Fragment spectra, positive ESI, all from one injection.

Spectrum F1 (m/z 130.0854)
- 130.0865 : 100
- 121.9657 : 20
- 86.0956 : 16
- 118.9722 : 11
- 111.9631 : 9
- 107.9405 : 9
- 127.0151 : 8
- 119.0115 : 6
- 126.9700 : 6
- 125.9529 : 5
Ion formula probably C6H12NO2+. A better scan would help confirm this. RT 9.6 min.

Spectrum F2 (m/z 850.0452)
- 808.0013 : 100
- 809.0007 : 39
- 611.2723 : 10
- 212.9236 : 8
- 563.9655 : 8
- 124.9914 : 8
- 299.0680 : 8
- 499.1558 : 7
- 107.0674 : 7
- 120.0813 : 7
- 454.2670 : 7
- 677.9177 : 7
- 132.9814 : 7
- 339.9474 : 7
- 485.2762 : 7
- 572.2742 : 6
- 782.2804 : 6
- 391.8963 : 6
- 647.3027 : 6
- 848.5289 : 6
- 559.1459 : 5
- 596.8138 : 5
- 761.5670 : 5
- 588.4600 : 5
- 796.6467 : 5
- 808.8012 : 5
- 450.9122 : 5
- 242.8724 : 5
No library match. Formula: undetermined. Precursor loses C3H6 to 808.0013. RT 9.6 min.

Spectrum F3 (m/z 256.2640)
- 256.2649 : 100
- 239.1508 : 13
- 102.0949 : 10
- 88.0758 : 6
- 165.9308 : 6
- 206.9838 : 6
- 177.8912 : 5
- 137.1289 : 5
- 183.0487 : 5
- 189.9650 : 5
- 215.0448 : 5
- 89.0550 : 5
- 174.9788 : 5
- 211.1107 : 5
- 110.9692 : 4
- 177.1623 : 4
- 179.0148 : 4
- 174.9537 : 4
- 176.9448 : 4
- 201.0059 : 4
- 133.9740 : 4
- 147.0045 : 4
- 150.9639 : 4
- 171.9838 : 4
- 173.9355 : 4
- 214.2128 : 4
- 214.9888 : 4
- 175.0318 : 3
Composition C16H34NO+; not identified further. A better scan would help confirm this. RT 9.4 min.

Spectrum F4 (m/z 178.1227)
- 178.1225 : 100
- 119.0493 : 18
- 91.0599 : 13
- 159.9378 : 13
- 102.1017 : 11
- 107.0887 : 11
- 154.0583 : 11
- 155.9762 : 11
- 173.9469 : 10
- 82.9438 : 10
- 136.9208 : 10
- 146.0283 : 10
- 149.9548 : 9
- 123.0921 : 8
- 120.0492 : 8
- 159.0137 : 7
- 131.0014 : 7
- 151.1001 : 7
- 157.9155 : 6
Composition C11H16NO+; not identified further. A better scan would help confirm this. RT 9.4 min.

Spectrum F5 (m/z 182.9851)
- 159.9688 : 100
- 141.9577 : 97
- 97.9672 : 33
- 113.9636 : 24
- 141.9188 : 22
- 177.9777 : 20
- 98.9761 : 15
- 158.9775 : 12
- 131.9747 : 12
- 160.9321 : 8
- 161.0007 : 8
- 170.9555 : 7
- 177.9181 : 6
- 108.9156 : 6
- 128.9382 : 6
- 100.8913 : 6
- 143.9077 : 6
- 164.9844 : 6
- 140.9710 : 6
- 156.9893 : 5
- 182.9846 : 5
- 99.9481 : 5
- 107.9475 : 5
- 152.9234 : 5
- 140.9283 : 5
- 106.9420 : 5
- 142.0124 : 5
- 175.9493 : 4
Likely inorganic or metal-containing ion. RT 9.7 min.

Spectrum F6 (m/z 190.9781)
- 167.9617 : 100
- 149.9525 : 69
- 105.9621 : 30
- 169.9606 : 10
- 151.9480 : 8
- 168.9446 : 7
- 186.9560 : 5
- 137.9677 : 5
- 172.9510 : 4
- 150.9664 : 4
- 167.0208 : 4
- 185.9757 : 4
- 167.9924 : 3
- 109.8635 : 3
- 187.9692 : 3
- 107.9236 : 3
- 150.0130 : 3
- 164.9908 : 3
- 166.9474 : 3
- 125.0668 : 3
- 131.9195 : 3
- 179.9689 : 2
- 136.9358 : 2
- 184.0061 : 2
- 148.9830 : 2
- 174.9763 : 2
Likely inorganic or metal-containing ion. RT 9.8 min.

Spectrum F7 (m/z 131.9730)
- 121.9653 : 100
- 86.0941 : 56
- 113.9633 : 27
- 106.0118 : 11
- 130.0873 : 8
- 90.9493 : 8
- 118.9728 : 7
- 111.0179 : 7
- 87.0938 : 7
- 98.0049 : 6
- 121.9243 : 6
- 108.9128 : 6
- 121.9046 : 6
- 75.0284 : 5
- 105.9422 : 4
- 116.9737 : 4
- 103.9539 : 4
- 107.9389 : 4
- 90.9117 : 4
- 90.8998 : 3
Likely inorganic or metal-containing ion. RT 9.4 min.

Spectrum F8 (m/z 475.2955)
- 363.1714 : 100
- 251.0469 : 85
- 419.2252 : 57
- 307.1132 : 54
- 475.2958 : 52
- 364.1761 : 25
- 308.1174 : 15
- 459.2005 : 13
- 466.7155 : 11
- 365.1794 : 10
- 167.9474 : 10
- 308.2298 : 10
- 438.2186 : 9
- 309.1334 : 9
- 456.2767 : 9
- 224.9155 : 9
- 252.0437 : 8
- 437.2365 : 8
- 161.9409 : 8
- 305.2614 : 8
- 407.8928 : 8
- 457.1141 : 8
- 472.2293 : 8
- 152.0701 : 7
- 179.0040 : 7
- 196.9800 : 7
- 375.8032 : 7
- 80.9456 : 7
Ion formula probably C28H44O4P+. A better scan would help confirm this. RT 10.0 min.
Ranked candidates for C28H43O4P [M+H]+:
- bis(2,4-ditert-butylphenyl) hydrogen phosphate, CC(C)(C)c1ccc(OP(=O)(O)Oc2ccc(C(C)(C)C)cc2C(C)(C)C)c(C(C)(C)C)c1: 0.07
- CC(C)(C)CC(C)(C)c1ccc(OP(=O)(O)Oc2ccc(C(C)(C)CC(C)(C)C)cc2)cc1: 0.05
- none of these: 0.88
Peaks:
- 363.1714 C20H28O4P+
- 475.2958 C28H44O4P+ (precursor)

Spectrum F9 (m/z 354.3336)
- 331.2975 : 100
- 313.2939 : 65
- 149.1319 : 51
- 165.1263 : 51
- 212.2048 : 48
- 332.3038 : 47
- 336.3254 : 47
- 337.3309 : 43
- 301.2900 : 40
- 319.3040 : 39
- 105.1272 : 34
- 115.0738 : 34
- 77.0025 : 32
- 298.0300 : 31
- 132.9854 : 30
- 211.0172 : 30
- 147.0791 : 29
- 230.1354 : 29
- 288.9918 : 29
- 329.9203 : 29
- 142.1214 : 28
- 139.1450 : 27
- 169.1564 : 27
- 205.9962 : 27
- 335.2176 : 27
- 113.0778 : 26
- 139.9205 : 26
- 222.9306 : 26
Ion formula probably C22H44NO2+. This spectrum alone may not be enough to confirm it. RT 10.0 min.

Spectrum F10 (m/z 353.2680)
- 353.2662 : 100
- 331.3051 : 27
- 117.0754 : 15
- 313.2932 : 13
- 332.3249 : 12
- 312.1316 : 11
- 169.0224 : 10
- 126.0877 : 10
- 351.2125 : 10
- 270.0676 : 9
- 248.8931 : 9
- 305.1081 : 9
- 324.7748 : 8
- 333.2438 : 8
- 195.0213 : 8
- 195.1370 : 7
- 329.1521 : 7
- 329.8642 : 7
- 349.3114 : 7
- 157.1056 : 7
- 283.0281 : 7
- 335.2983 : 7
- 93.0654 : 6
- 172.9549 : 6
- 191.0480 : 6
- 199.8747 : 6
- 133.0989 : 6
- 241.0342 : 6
Ion formula probably C21H37O4+. A better scan would help confirm this. RT 9.7 min.

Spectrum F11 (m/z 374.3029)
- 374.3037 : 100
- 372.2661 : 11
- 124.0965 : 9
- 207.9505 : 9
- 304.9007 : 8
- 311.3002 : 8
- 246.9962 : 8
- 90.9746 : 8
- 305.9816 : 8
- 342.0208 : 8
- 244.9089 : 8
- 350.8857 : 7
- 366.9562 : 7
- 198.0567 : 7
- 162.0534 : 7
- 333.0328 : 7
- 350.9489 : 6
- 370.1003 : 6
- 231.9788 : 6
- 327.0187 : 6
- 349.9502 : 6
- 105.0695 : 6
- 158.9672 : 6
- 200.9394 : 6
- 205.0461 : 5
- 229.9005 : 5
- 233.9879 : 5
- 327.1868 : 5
Ion formula probably C22H41NNaO2+. Another ion of the same compound would help confirm this. RT 9.3 min.

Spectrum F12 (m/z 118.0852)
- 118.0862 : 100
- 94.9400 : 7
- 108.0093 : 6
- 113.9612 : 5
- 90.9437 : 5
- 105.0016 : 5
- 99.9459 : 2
Composition C5H12NO2+; not identified further. A better scan would help confirm this. RT 9.7 min.

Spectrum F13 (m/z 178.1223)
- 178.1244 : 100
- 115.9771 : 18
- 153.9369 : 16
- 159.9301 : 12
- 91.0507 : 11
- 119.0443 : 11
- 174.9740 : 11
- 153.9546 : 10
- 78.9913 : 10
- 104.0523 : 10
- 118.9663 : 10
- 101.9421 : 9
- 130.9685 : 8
Composition C11H16NO+; not identified further. A better scan would help confirm this. RT 10.0 min.

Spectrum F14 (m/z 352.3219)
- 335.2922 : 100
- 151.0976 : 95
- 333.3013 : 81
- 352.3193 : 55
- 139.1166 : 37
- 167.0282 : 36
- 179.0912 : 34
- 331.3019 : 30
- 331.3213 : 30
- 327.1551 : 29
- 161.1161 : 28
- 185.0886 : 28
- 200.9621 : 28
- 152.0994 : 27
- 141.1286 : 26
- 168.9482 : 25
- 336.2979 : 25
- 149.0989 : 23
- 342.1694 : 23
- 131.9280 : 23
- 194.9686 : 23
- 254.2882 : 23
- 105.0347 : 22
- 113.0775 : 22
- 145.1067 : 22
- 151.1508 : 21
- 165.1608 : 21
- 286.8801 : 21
Ion formula probably C22H42NO2+. Much of the strong signal is not assigned to this ion. RT 9.4 min.

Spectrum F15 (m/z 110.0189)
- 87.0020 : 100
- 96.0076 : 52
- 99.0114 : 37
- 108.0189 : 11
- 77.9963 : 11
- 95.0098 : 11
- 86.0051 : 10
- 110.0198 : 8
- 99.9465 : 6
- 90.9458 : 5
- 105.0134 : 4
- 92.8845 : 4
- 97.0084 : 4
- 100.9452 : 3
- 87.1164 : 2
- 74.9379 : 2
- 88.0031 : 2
Probably not a sample metabolite as such: magnesium adduct ion, MgC2H7O2Na+. RT 9.9 min.

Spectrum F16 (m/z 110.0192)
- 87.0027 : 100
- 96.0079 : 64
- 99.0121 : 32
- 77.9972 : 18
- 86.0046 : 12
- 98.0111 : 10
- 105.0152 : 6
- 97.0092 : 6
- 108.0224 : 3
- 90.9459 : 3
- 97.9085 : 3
Probably not a sample metabolite as such: magnesium adduct ion, MgC2H7O2Na+. RT 9.3 min.

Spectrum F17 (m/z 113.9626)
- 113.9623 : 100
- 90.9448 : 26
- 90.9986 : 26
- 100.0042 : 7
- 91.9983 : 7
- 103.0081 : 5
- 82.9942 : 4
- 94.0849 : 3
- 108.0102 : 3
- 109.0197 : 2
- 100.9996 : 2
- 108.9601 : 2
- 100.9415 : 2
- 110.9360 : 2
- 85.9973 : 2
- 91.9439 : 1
Likely inorganic or metal-containing ion. A better scan would help confirm this. RT 9.7 min.

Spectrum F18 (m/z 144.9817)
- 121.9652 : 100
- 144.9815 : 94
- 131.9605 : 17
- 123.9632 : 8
Likely inorganic or metal-containing ion. RT 9.8 min.

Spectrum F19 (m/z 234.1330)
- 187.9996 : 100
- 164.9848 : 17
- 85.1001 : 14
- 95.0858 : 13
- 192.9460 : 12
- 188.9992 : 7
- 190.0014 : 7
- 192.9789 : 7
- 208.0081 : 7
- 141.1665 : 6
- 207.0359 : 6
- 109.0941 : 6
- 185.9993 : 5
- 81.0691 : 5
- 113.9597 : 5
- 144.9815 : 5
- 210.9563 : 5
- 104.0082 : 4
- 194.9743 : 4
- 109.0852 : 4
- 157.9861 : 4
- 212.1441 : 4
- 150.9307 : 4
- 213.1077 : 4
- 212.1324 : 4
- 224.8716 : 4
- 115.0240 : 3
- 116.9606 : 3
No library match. Formula: undetermined. RT 9.7 min.

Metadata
MS platform: maXis
Study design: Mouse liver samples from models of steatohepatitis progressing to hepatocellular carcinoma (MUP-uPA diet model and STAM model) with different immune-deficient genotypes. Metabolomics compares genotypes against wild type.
Run type: blank
Title: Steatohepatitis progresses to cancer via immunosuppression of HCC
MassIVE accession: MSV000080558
